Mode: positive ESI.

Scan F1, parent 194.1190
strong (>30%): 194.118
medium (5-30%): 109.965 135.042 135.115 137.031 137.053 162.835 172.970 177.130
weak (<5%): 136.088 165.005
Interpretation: Ion formula C11H16NO2+; adduct and structure open. This scan alone may not settle the call. RT = 597 s

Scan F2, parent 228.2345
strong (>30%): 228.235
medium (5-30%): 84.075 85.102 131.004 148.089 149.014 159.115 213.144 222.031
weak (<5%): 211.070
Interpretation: Ion formula probably C14H30NO+. This scan alone may not settle the call. RT = 580 s

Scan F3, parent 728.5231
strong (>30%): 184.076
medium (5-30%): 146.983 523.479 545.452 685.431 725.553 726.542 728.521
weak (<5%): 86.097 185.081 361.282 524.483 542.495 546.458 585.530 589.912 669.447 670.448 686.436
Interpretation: Ion formula probably C38H76NNaO8P+. Class: Glycerophospholipids. (p = 0.78). RT = 595 s.
Assigned peaks: 728.521 C38H76NNaO8P+ precursor | 184.076 C12H10NO+

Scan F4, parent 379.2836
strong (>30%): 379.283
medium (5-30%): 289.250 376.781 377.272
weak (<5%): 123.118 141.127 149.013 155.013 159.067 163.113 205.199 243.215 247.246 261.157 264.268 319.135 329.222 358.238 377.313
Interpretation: Ion formula probably C21H40NaO4+. This scan alone may not settle the call. RT = 584 s

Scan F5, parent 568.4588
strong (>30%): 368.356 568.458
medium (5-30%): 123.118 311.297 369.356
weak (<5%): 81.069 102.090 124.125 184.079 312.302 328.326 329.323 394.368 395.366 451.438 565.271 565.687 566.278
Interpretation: C33H62NO6+; most likely C33H61NO6 as [M+H]+. No structure assigned. (p = 0.87). RT = 578 s.
Chance of each structure for C33H61NO6 [M+H]+: CCCCCCCCCCCCCCCCCC(=O)OCCN1C(C)(C)CC(OC(=O)CCC(=O)O)CC1(C)C (in silico): 22% | something else: 78%
Assigned peaks: 568.458 C33H62NO6+ precursor | 394.368 C25H48NO2+ loss of C8H14O4 | 368.356 C23H46NO2+ | 311.297 C20H39O2+ | 123.118 C9H15+

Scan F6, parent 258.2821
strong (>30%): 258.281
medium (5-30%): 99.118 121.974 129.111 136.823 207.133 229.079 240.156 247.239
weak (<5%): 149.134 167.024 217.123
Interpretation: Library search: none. No formula scored well. Fragments with one fitting formula: 99.118 C7H15+. RT = 594 s

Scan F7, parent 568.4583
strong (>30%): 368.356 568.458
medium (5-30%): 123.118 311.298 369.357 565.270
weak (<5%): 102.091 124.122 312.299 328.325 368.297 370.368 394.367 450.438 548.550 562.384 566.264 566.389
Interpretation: C33H62NO6+; most likely C33H61NO6 as [M+H]+. No structure assigned. (p = 0.86). RT = 578 s.
Chance of each structure for C33H61NO6 [M+H]+: CCCCCCCCCCCCCCCCCC(=O)OCCN1C(C)(C)CC(OC(=O)CCC(=O)O)CC1(C)C (in silico): 22% | something else: 78%
Assigned peaks: 568.458 C33H62NO6+ precursor | 394.367 C25H48NO2+ loss of C8H14O4 | 368.356 C23H46NO2+ | 123.118 C9H15+

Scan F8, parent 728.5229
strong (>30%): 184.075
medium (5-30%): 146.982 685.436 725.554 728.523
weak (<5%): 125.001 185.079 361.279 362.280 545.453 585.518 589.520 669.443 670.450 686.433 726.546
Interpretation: Ion formula probably C38H76NNaO8P+. Class: Glycerophospholipids. (p = 0.78). RT = 603 s

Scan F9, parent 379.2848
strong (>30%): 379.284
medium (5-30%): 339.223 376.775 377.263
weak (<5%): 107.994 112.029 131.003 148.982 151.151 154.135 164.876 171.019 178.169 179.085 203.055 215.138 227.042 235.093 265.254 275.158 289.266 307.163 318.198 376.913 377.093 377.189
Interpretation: Ion formula probably C21H40NaO4+. This scan alone may not settle the call. RT = 582 s

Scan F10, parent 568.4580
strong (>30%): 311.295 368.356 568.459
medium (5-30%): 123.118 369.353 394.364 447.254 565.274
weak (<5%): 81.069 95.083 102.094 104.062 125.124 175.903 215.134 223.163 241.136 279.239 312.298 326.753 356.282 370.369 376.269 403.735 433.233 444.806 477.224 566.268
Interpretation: C33H62NO6+; most likely C33H61NO6 as [M+H]+. No structure assigned. (p = 0.83). RT = 581 s.
Chance of each structure for C33H61NO6 [M+H]+: CCCCCCCCCCCCCCCCCC(=O)OCCN1C(C)(C)CC(OC(=O)CCC(=O)O)CC1(C)C (in silico): 22% | something else: 78%
Assigned peaks: 568.459 C33H62NO6+ precursor | 394.364 C25H48NO2+ loss of C8H14O4 | 370.369 C23H48NO2+ loss of C10H14O4 | 368.356 C23H46NO2+ | 356.282 C20H38NO4+ | 311.295 C20H39O2+ | 123.118 C9H15+ | 81.069 C6H9+

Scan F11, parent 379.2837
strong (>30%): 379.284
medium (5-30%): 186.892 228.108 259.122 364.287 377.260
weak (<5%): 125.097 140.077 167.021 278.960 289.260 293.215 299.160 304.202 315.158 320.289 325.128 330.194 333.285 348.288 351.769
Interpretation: Ion formula C21H40NaO4+; adduct and structure open. This scan alone may not settle the call. RT = 585 s

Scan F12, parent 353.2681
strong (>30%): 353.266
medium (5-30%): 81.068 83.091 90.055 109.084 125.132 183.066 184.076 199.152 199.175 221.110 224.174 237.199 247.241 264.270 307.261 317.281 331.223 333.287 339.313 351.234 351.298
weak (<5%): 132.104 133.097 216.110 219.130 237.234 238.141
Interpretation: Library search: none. No formula scored well. Precursor loses CH2O2 to 307.261. Fragments with one fitting formula: 125.132 C9H17+, 90.055 C3H8NO2+. RT = 581 s

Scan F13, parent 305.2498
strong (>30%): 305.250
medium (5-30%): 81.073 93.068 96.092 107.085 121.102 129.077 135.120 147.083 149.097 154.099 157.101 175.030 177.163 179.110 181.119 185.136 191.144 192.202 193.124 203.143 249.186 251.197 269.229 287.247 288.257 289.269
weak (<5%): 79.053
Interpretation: Ion formula probably C20H33O2+. RT = 587 s

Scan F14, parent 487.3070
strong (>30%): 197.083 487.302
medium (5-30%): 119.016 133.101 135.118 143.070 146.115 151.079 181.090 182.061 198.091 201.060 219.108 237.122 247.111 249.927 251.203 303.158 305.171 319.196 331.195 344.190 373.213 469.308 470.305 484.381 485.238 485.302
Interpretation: Ion formula C29H43O6+; adduct and structure open. This scan alone may not settle the call. Some main peaks are unassigned, so the spectrum may be mixed. RT = 580 s

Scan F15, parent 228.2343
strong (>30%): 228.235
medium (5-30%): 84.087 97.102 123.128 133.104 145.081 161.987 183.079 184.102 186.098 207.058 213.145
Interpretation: Ion formula probably C14H30NO+. This scan alone may not settle the call. RT = 582 s

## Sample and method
Source: Mus musculus
Acquired on: maXis
Study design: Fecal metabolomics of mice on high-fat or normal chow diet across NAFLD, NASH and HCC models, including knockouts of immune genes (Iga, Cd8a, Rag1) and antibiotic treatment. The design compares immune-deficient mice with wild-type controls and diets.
Sample: treatment: high-fat diet; extract: ethanol-water (9:1); health: NASH, HCC, CD8KO; genotype: Cd8a knockout; strain: C57Bl/6; material: feces; antibiotics: none; time: 11 months; method: reverse phase C18, ESI positive, maXis Impact HD
Project: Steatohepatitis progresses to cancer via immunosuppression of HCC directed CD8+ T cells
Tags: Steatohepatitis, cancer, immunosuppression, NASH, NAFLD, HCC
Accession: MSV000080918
